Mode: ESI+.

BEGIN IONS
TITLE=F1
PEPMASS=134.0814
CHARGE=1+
60.0449 7 C2H6NO+ (C3H6O2 lost)
61.0111 2
61.0527 6
69.0339 2
70.0736 3
72.0811 74 C4H10N+ (CH2O3 lost)
73.0844 3
74.0239 15 C2H4NO2+ (C3H8O lost)
86.0965 11
87.0264 3
87.0999 33
88.0394 8 C3H6NO2+ (C2H6O lost)
91.0543 7
97.0077 4
105.0701 3
106.9922 3
107.0857 3
111.0233 3
116.0708 7 C5H10NO2+ (H2O lost)
119.0495 4
120.0239 3
134.0815 100 C5H12NO3+ (precursor)
END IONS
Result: Best ion formula, uncertain: C5H12NO3+. This ion alone may not settle the call. Estimated probability 0.86. tR 20 s.

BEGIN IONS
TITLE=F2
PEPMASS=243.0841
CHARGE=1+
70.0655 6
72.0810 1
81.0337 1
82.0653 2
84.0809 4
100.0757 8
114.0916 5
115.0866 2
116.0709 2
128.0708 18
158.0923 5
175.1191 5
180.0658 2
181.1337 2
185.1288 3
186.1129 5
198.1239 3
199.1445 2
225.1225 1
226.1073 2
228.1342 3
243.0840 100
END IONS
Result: Low-mass fragments fit 100.0757 C5H10NO+, 84.0809 C5H10N+, 82.0653 C5H8N+, 81.0337 C5H5O+, 72.0810 C4H10N+, 70.0655 C4H8N+. Formula: undetermined. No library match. tR 23 s.

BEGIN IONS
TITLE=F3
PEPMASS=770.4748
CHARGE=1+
83.0492 4
87.0441 13 C4H7O2+
89.0598 100 C4H9O2+
90.0631 3
91.8892 2
96.0648 2
99.0441 3
101.0597 9 C5H9O2+
111.9121 2
131.0704 5 C6H11O3+
133.0863 81 C6H13O3+
134.0895 3
145.0863 6 C7H13O3+
171.1022 3
175.0968 3
177.1124 20 C8H17O4+
183.7941 2
215.1274 4
229.1969 2
295.9691 2
638.0508 2
744.5484 2
END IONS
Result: C33H72NO18+; most likely C33H68O18 as [M+NH4]+. No structure assigned. Estimated probability 0.90. tR 173 s.
Possible structures for C33H68O18 [M+NH4]+ (probability): 0.13 OCCOCCOCCOCCOCCOCC(COCCOCCOCCOCCOCCO)OCCOCCOCCOCCOCCO; 0.87 not listed

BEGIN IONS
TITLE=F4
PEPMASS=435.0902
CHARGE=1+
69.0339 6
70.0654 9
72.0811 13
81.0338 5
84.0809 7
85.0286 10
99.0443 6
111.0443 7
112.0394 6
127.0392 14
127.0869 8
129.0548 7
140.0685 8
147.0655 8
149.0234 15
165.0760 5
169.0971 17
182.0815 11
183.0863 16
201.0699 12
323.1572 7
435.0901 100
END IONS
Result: Low-mass fragments fit 169.0971 C8H13N2O2+, 165.0760 C6H13O5+, 147.0655 C6H11O4+, 129.0548 C6H9O3+, 127.0869 C6H11N2O+, 127.0392 C6H7O3+, 112.0394 C5H6NO2+, 111.0443 C6H7O2+, 99.0443 C5H7O2+, 85.0286 C4H5O2+, 84.0809 C5H10N+, 81.0338 C5H5O+, 72.0811 C4H10N+, 70.0654 C4H8N+, 69.0339 C4H5O+. Formula: undetermined. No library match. tR 21 s.

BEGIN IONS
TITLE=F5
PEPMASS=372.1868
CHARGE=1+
70.0655 21
73.0287 11 C3H5O2+
81.0337 30 C5H5O+
84.0809 13
85.0285 37 C4H5O2+
97.0286 20 C5H5O2+
99.0441 20 C5H7O2+
103.0392 10 C4H7O3+
109.0286 21 C6H5O2+
115.0390 11 C5H7O3+
127.0392 100 C6H7O3+
128.0425 11
129.0548 43 C6H9O3+
130.0869 9
145.0495 17 C6H9O4+
147.0655 14 C6H11O4+
164.0796 11
165.0758 18 C6H13O5+
175.0605 10 C7H11O5+ (C7H19NO5 lost)
187.0609 10 C8H11O5+ (C6H19NO5 lost)
199.0607 20 C9H11O5+ (C5H19NO5 lost)
235.0815 14
END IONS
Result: Best ion formula, uncertain: C14H30NO10+. Estimated probability 0.54. tR 20 s.

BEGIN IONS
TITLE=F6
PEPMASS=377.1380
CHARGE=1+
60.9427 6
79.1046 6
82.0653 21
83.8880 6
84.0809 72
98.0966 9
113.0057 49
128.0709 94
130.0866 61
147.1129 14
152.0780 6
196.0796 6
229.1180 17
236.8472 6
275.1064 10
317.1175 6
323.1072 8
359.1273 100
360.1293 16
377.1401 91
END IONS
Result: Neutral losses: H2O to 359.1273. Formula candidates: C15H25N2O7S+, score 0.75. Top candidate: [M+H]+ of C15H24N2O7S. Assuming C15H25N2O7S+: main product ions: 359.1273 C15H23N2O6S+, 323.1072 C15H19N2O4S+, 317.1175 C13H21N2O5S+, 275.1064 C11H19N2O4S+, 229.1180 C10H17N2O4+, 196.0796 C10H14NOS+, 147.1129 C6H15N2O2+, 130.0866 C6H12NO2+, 128.0709 C6H10NO2+, 113.0057 C5H5OS+, 98.0966 C6H12N+, 84.0809 C5H10N+, 82.0653 C5H8N+. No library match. tR 23 s.

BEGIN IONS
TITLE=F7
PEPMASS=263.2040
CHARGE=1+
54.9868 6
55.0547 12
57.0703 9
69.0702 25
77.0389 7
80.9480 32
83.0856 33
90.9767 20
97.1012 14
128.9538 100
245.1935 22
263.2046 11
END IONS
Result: Composition C14H31O2S+; not identified further. A better scan would help confirm this. Some main peaks are unassigned, so the spectrum may be mixed. tR 252 s.

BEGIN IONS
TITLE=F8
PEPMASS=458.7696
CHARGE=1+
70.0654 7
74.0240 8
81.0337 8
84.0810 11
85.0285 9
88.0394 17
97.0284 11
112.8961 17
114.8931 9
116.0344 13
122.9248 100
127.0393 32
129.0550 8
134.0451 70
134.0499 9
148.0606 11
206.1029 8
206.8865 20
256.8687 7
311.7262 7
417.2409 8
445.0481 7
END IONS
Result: Low-mass fragments fit 148.0606 C5H10NO4+, 129.0550 C6H9O3+, 127.0393 C6H7O3+, 116.0344 C4H6NO3+, 97.0284 C5H5O2+, 88.0394 C3H6NO2+, 85.0285 C4H5O2+, 84.0810 C5H10N+, 81.0337 C5H5O+, 74.0240 C2H4NO2+, 70.0654 C4H8N+. Formula: undetermined. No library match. tR 15 s.

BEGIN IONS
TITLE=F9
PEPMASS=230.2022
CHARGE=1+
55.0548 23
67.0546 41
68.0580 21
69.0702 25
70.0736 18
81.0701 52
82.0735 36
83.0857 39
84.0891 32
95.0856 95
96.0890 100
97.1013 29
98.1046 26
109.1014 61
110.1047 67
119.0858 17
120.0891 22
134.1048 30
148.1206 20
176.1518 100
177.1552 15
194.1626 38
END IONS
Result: Formula: undetermined. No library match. tR 248 s.

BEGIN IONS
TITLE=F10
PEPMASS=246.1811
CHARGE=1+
70.0655 14 C4H8N+ (C7H16N2O3 lost)
72.0811 36 C4H10N+ (C7H14N2O3 lost)
84.0809 100 C5H10N+ (C6H14N2O3 lost)
90.0550 21 C3H8NO2+ (C8H16N2O lost)
98.9842 11
101.0598 10 C5H9O2+ (C6H15N3O lost)
104.1071 100 C5H14NO+ (C6H10N2O2 lost)
129.1024 15 C6H13N2O+ (C5H11NO2 lost)
130.0502 10 C5H8NO3+ (C6H16N2 lost)
130.0866 38 C6H12NO2+ (C5H12N2O lost)
132.0771 89 C4H10N3O2+ (C7H14O lost)
132.1021 14 C6H14NO2+ (C5H10N2O lost)
140.0823 11
147.0768 14 C5H11N2O3+ (C6H13N lost)
147.1129 14 C6H15N2O2+ (C5H9NO lost)
158.0812 18 C7H12NO3+ (C4H12N2 lost)
183.1496 23 C10H19N2O+ (CH5NO2 lost)
184.0721 14
186.0878 72
228.0978 25
229.1546 44 C11H21N2O3+ (NH3 lost)
246.1812 89 C11H24N3O3+ (precursor)
END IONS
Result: C11H24N3O3+; most likely C11H23N3O3 as [M+H]+. No structure assigned. Likely class: Carboxylic acids and derivatives. A better scan would help confirm this. Estimated probability 0.83. tR 14 s.
Possible structures for C11H23N3O3 [M+H]+ (probability): 0.31 Valyllysine, CC(C)C(N)C(=O)NC(CCCCN)C(=O)O; 0.04 Lysylvaline, CC(C)C(NC(=O)C(N)CCCCN)C(=O)O; 0.65 not listed

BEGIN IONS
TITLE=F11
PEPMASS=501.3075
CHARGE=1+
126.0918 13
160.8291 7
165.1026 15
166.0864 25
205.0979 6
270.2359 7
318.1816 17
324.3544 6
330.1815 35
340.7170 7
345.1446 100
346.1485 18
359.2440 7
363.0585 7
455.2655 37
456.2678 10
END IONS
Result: Neutral losses: C2H6O to 455.2655. Low-mass fragments fit 165.1026 C9H13N2O+, 126.0918 C7H12NO+. Formula candidates: C27H41N4O5+, score 0.24. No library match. tR 225 s.

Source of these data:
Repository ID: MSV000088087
